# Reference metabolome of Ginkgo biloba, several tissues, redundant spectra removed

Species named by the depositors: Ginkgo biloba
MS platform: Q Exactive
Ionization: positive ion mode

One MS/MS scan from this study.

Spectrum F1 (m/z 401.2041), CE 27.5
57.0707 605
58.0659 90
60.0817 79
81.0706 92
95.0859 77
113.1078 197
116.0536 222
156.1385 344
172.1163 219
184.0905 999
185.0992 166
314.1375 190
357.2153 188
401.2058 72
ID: Neutral losses: CO2 to 357.2153. Low-mass fragments fit 156.1385 C9H18NO+, 113.1078 C6H13N2+, 95.0859 C7H11+.
